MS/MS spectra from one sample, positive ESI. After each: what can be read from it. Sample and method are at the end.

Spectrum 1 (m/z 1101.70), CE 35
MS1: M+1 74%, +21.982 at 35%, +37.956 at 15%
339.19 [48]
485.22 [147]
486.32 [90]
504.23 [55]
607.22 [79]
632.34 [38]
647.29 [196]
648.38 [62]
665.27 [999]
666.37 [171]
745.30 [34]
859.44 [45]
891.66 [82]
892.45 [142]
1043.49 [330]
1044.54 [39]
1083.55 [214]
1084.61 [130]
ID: [M+H]+ of C60H92N8O11; a weak lead is Aureobasidin A, CCC(C)C1NC(=O)C2CCCN2C(=O)C(Cc2ccccc2)N(C)C(=O)C(Cc2ccccc2)NC(=O)C(C(C)C)N(C)C(=O)C(C(C)CC)OC(=O)C(C(C)(C)O)N(C)C(=O)C(CC(C)C)NC(=O)C(C(C)C)N(C)C1=O or something close to it. RT = 133 s.
Candidates for C60H92N8O11 [M+H]+, with the chance of each: Aureobasidin A, CCC(C)C1NC(=O)C2CCCN2C(=O)C(Cc2ccccc2)N(C)C(=O)C(Cc2ccccc2)NC(=O)C(C(C)C)N(C)C(=O)C(C(C)CC)OC(=O)C(C(C)(C)O)N(C)C(=O)C(CC(C)C)NC(=O)C(C(C)C)N(C)C1=O (56%); other (44%)

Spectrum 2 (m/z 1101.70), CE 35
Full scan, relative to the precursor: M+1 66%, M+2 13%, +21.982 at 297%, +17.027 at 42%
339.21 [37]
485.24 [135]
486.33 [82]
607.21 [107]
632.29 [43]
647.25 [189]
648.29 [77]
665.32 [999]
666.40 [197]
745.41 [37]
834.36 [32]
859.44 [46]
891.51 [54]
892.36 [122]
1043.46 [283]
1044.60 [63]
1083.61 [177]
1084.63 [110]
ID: [M+H]+ of C60H92N8O11; a weak lead is Aureobasidin A, CCC(C)C1NC(=O)C2CCCN2C(=O)C(Cc2ccccc2)N(C)C(=O)C(Cc2ccccc2)NC(=O)C(C(C)C)N(C)C(=O)C(C(C)CC)OC(=O)C(C(C)(C)O)N(C)C(=O)C(CC(C)C)NC(=O)C(C(C)C)N(C)C1=O or something close to it. RT = 1031 s.
Candidates for C60H92N8O11 [M+H]+, with the chance of each: Aureobasidin A, CCC(C)C1NC(=O)C2CCCN2C(=O)C(Cc2ccccc2)N(C)C(=O)C(Cc2ccccc2)NC(=O)C(C(C)C)N(C)C(=O)C(C(C)CC)OC(=O)C(C(C)(C)O)N(C)C(=O)C(CC(C)C)NC(=O)C(C(C)C)N(C)C1=O (56%); other (44%)

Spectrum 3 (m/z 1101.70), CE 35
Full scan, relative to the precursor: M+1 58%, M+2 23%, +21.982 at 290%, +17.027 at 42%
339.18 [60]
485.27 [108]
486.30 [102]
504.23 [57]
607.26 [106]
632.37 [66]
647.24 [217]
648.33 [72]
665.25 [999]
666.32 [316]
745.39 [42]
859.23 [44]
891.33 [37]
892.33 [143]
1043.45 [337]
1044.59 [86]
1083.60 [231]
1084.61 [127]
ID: [M+H]+ of C60H92N8O11; a weak lead is Aureobasidin A, CCC(C)C1NC(=O)C2CCCN2C(=O)C(Cc2ccccc2)N(C)C(=O)C(Cc2ccccc2)NC(=O)C(C(C)C)N(C)C(=O)C(C(C)CC)OC(=O)C(C(C)(C)O)N(C)C(=O)C(CC(C)C)NC(=O)C(C(C)C)N(C)C1=O or something close to it. This scan alone may not settle the call. RT = 1097 s.
Candidates for C60H92N8O11 [M+H]+, with the chance of each: Aureobasidin A, CCC(C)C1NC(=O)C2CCCN2C(=O)C(Cc2ccccc2)N(C)C(=O)C(Cc2ccccc2)NC(=O)C(C(C)C)N(C)C(=O)C(C(C)CC)OC(=O)C(C(C)(C)O)N(C)C(=O)C(CC(C)C)NC(=O)C(C(C)C)N(C)C1=O (52%); other (48%)

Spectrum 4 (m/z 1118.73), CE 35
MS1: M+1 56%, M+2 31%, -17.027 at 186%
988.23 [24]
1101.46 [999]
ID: Tentative composition C60H96N9O11+. Another ion of the same compound would help confirm this. RT = 1454 s

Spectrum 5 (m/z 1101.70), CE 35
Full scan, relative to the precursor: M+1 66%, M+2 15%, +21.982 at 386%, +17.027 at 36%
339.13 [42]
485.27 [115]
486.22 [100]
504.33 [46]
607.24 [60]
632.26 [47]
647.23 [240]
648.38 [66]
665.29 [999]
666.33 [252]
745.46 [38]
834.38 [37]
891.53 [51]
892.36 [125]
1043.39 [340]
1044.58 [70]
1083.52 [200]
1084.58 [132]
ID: [M+H]+ of C60H92N8O11; a weak lead is Aureobasidin A, CCC(C)C1NC(=O)C2CCCN2C(=O)C(Cc2ccccc2)N(C)C(=O)C(Cc2ccccc2)NC(=O)C(C(C)C)N(C)C(=O)C(C(C)CC)OC(=O)C(C(C)(C)O)N(C)C(=O)C(CC(C)C)NC(=O)C(C(C)C)N(C)C1=O or something close to it. This scan alone may not settle the call. RT = 1534 s.
Candidates for C60H92N8O11 [M+H]+, with the chance of each: Aureobasidin A, CCC(C)C1NC(=O)C2CCCN2C(=O)C(Cc2ccccc2)N(C)C(=O)C(Cc2ccccc2)NC(=O)C(C(C)C)N(C)C(=O)C(C(C)CC)OC(=O)C(C(C)(C)O)N(C)C(=O)C(CC(C)C)NC(=O)C(C(C)C)N(C)C1=O (52%); CCC(C)C1OC(=O)C(C(C)(C)O)N(C)C(=O)C(CC(C)C)NC(=O)C(C(C)C)N(C)C(=O)C(CC(C)C)NC(=O)C2CCCN2C(=O)C(Cc2ccccc2)N(C)C(=O)C(Cc2ccccc2)NC(=O)C(C(C)C)N(C)C1=O (3%); other (45%)

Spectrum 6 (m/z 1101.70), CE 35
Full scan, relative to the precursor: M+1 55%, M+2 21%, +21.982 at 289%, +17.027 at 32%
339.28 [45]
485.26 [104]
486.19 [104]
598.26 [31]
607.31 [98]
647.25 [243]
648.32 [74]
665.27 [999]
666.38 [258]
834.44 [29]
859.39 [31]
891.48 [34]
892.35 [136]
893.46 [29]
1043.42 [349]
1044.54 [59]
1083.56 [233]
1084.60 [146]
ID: [M+H]+ of C60H92N8O11; a weak lead is Aureobasidin A, CCC(C)C1NC(=O)C2CCCN2C(=O)C(Cc2ccccc2)N(C)C(=O)C(Cc2ccccc2)NC(=O)C(C(C)C)N(C)C(=O)C(C(C)CC)OC(=O)C(C(C)(C)O)N(C)C(=O)C(CC(C)C)NC(=O)C(C(C)C)N(C)C1=O or something close to it. This scan alone may not settle the call. RT = 1876 s.
Candidates for C60H92N8O11 [M+H]+, with the chance of each: Aureobasidin A, CCC(C)C1NC(=O)C2CCCN2C(=O)C(Cc2ccccc2)N(C)C(=O)C(Cc2ccccc2)NC(=O)C(C(C)C)N(C)C(=O)C(C(C)CC)OC(=O)C(C(C)(C)O)N(C)C(=O)C(CC(C)C)NC(=O)C(C(C)C)N(C)C1=O (52%); CCC(C)C1OC(=O)C(C(C)(C)O)N(C)C(=O)C(CC(C)C)NC(=O)C(C(C)C)N(C)C(=O)C(CC(C)C)NC(=O)C2CCCN2C(=O)C(Cc2ccccc2)N(C)C(=O)C(Cc2ccccc2)NC(=O)C(C(C)C)N(C)C1=O (3%); other (45%)

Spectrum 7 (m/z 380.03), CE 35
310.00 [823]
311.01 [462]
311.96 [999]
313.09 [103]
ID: Reads as inorganic or metal-containing ion. This scan alone may not settle the call. RT = 1991 s

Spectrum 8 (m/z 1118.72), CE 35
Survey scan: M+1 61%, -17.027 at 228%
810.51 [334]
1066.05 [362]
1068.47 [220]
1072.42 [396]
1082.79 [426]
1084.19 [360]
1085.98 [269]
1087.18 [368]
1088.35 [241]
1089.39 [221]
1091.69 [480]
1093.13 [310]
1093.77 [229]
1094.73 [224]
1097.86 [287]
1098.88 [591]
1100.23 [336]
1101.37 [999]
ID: Tentative composition C60H96N9O11+. Another ion of the same compound would help confirm this. RT = 2024 s

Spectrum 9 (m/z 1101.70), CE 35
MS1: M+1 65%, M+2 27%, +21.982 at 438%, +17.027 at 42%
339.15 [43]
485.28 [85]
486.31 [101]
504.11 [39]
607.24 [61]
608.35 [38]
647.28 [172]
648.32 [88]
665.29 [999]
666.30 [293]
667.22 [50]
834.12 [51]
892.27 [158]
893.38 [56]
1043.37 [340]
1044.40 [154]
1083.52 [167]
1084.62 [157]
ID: [M+H]+ of C60H92N8O11; a weak lead is Aureobasidin A, CCC(C)C1NC(=O)C2CCCN2C(=O)C(Cc2ccccc2)N(C)C(=O)C(Cc2ccccc2)NC(=O)C(C(C)C)N(C)C(=O)C(C(C)CC)OC(=O)C(C(C)(C)O)N(C)C(=O)C(CC(C)C)NC(=O)C(C(C)C)N(C)C1=O or something close to it. This scan alone may not settle the call. RT = 2030 s.
Candidates for C60H92N8O11 [M+H]+, with the chance of each: Aureobasidin A, CCC(C)C1NC(=O)C2CCCN2C(=O)C(Cc2ccccc2)N(C)C(=O)C(Cc2ccccc2)NC(=O)C(C(C)C)N(C)C(=O)C(C(C)CC)OC(=O)C(C(C)(C)O)N(C)C(=O)C(CC(C)C)NC(=O)C(C(C)C)N(C)C1=O (52%); CCC(C)C1OC(=O)C(C(C)(C)O)N(C)C(=O)C(CC(C)C)NC(=O)C(C(C)C)N(C)C(=O)C(CC(C)C)NC(=O)C2CCCN2C(=O)C(Cc2ccccc2)N(C)C(=O)C(Cc2ccccc2)NC(=O)C(C(C)C)N(C)C1=O (3%); other (45%)

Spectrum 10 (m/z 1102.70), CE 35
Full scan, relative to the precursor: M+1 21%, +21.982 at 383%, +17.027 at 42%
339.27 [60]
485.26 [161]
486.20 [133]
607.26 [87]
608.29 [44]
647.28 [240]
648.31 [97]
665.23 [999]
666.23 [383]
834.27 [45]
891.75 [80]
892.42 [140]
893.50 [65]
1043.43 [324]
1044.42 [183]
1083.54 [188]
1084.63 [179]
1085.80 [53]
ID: [M+H]+ of C60H92N8O11; a weak lead is Aureobasidin A, CCC(C)C1NC(=O)C2CCCN2C(=O)C(Cc2ccccc2)N(C)C(=O)C(Cc2ccccc2)NC(=O)C(C(C)C)N(C)C(=O)C(C(C)CC)OC(=O)C(C(C)(C)O)N(C)C(=O)C(CC(C)C)NC(=O)C(C(C)C)N(C)C1=O or something close to it. The selected precursor is its M+1 isotope peak. RT = 2078 s

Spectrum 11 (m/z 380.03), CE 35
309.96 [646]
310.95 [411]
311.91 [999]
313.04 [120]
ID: Reads as inorganic or metal-containing ion. RT = 2132 s

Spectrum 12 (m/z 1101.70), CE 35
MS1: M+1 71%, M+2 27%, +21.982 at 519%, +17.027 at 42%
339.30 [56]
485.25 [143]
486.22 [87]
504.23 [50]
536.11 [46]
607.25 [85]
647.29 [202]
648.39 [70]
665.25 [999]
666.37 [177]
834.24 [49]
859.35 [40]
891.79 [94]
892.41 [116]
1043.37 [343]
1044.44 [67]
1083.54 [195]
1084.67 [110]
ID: Likely Aureobasidin A, CCC(C)C1NC(=O)C2CCCN2C(=O)C(Cc2ccccc2)N(C)C(=O)C(Cc2ccccc2)NC(=O)C(C(C)C)N(C)C(=O)C(C(C)CC)OC(=O)C(C(C)(C)O)N(C)C(=O)C(CC(C)C)NC(=O)C(C(C)C)N(C)C1=O or a close isomer (C60H92N8O11, [M+H]+). This scan alone may not settle the call. RT = 2162 s.
Candidates for C60H92N8O11 [M+H]+, with the chance of each: Aureobasidin A, CCC(C)C1NC(=O)C2CCCN2C(=O)C(Cc2ccccc2)N(C)C(=O)C(Cc2ccccc2)NC(=O)C(C(C)C)N(C)C(=O)C(C(C)CC)OC(=O)C(C(C)(C)O)N(C)C(=O)C(CC(C)C)NC(=O)C(C(C)C)N(C)C1=O (26%); CCC(C)C1OC(=O)C(C(C)(C)O)N(C)C(=O)C(CC(C)C)NC(=O)C(C(C)C)N(C)C(=O)C(CC(C)C)NC(=O)C2CCCN2C(=O)C(Cc2ccccc2)N(C)C(=O)C(Cc2ccccc2)NC(=O)C(C(C)C)N(C)C1=O (5%); CCC(C)C1NC(=O)C2CCCN2C(=O)C(Cc2ccccc2)N(C)C(=O)C(Cc2ccccc2)NC(=O)C(C(C)C)N(C)C(=O)C(C(C)CC)OC(=O)C(C(C)CO)N(C)C(=O)C(CC(C)C)NC(=O)C(C(C)C)N(C)C1=O (3%); other (66%)

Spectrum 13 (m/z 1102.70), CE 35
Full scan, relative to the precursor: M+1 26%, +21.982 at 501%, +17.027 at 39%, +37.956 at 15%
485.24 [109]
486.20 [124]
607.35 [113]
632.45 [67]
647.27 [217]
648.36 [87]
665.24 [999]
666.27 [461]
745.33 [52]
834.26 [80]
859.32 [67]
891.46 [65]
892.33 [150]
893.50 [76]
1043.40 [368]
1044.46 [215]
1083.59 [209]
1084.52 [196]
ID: [M+H]+ of C60H92N8O11; a weak lead is Aureobasidin A, CCC(C)C1NC(=O)C2CCCN2C(=O)C(Cc2ccccc2)N(C)C(=O)C(Cc2ccccc2)NC(=O)C(C(C)C)N(C)C(=O)C(C(C)CC)OC(=O)C(C(C)(C)O)N(C)C(=O)C(CC(C)C)NC(=O)C(C(C)C)N(C)C1=O or something close to it. The selected precursor is its M+1 isotope peak. RT = 2281 s

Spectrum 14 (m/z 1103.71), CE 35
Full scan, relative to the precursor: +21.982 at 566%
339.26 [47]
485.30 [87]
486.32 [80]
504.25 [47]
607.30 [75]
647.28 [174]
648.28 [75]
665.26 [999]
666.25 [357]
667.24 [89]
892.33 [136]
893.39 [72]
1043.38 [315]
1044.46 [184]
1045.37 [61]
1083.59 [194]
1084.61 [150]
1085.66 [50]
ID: [M+H]+ of C60H92N8O11; a weak lead is Aureobasidin A, CCC(C)C1NC(=O)C2CCCN2C(=O)C(Cc2ccccc2)N(C)C(=O)C(Cc2ccccc2)NC(=O)C(C(C)C)N(C)C(=O)C(C(C)CC)OC(=O)C(C(C)(C)O)N(C)C(=O)C(CC(C)C)NC(=O)C(C(C)C)N(C)C1=O or something close to it. The selected precursor is its M+2 isotope peak. RT = 2551 s

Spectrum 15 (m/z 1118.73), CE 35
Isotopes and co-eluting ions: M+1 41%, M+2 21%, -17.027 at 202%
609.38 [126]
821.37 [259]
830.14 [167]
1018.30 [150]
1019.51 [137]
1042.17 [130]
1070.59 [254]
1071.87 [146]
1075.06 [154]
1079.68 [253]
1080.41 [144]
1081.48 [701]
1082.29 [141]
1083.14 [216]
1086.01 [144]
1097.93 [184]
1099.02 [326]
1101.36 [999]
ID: Tentative composition C60H96N9O11+. Another ion of the same compound would help confirm this. RT = 2629 s

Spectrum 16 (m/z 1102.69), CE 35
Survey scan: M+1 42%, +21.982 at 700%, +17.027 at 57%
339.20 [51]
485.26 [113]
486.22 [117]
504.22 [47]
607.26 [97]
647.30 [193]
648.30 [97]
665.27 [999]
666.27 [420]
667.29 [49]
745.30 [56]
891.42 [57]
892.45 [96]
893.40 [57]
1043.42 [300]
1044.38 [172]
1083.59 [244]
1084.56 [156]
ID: [M+H]+ of C60H92N8O11; a weak lead is Aureobasidin A, CCC(C)C1NC(=O)C2CCCN2C(=O)C(Cc2ccccc2)N(C)C(=O)C(Cc2ccccc2)NC(=O)C(C(C)C)N(C)C(=O)C(C(C)CC)OC(=O)C(C(C)(C)O)N(C)C(=O)C(CC(C)C)NC(=O)C(C(C)C)N(C)C1=O or something close to it. The selected precursor is its M+1 isotope peak. RT = 2674 s

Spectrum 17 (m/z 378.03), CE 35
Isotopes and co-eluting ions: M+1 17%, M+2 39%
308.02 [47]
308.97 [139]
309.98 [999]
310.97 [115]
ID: Reads as inorganic or metal-containing ion. RT = 2709 s

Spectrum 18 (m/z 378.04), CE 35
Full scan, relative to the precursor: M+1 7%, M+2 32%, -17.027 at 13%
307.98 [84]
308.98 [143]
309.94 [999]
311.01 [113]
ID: Reads as inorganic or metal-containing ion. This scan alone may not settle the call. RT = 2765 s

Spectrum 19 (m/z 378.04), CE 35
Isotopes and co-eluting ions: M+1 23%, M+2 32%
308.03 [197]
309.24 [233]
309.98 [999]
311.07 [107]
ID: Reads as inorganic or metal-containing ion. This scan alone may not settle the call. RT = 2812 s

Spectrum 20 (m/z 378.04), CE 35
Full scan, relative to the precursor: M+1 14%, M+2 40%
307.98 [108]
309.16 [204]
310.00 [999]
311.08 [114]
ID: Reads as inorganic or metal-containing ion. This scan alone may not settle the call. RT = 2842 s

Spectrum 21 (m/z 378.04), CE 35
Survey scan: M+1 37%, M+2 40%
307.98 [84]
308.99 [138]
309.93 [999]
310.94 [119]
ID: Reads as inorganic or metal-containing ion. RT = 2902 s

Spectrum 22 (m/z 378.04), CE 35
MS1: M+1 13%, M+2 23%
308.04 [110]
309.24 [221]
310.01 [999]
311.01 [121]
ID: Reads as inorganic or metal-containing ion. This scan alone may not settle the call. RT = 2937 s

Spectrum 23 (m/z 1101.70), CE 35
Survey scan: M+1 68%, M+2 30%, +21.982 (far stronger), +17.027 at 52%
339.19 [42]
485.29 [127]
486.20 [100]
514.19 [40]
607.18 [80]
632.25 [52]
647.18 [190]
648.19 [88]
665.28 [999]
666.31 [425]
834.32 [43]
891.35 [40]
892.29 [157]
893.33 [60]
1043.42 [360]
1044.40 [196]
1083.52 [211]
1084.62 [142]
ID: [M+H]+ of C60H92N8O11; a weak lead is Aureobasidin A, CCC(C)C1NC(=O)C2CCCN2C(=O)C(Cc2ccccc2)N(C)C(=O)C(Cc2ccccc2)NC(=O)C(C(C)C)N(C)C(=O)C(C(C)CC)OC(=O)C(C(C)(C)O)N(C)C(=O)C(CC(C)C)NC(=O)C(C(C)C)N(C)C1=O or something close to it. RT = 2967 s.
Candidates for C60H92N8O11 [M+H]+, with the chance of each: Aureobasidin A, CCC(C)C1NC(=O)C2CCCN2C(=O)C(Cc2ccccc2)N(C)C(=O)C(Cc2ccccc2)NC(=O)C(C(C)C)N(C)C(=O)C(C(C)CC)OC(=O)C(C(C)(C)O)N(C)C(=O)C(CC(C)C)NC(=O)C(C(C)C)N(C)C1=O (62%); other (38%)

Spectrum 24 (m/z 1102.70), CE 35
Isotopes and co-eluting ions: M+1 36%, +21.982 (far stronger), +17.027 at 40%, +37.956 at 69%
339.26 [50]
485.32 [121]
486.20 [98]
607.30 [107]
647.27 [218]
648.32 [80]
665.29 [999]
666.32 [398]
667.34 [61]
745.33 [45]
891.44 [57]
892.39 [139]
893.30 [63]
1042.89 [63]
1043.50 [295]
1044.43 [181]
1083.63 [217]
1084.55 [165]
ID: [M+H]+ of C60H92N8O11; a weak lead is Aureobasidin A, CCC(C)C1NC(=O)C2CCCN2C(=O)C(Cc2ccccc2)N(C)C(=O)C(Cc2ccccc2)NC(=O)C(C(C)C)N(C)C(=O)C(C(C)CC)OC(=O)C(C(C)(C)O)N(C)C(=O)C(CC(C)C)NC(=O)C(C(C)C)N(C)C1=O or something close to it. The selected precursor is its M+1 isotope peak. RT = 2992 s

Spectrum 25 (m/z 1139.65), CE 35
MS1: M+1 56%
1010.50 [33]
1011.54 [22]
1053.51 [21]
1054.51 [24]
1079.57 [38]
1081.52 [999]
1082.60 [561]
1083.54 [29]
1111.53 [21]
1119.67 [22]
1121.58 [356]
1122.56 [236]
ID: Tentative composition C60H92KN8O11+. Another ion of the same compound would help confirm this. RT = 3035 s

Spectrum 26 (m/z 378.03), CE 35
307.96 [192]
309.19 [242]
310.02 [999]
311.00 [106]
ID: Reads as inorganic or metal-containing ion. This scan alone may not settle the call. RT = 3187 s

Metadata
Listed for the study as a whole: Arabidopsis thaliana, blank sample
Acquired on: LTQ-FT (Thermo Fisher Scientific)
Sample: organism: Arabidopsis thaliana; tissue: leaf; ecotype: Col-0
Data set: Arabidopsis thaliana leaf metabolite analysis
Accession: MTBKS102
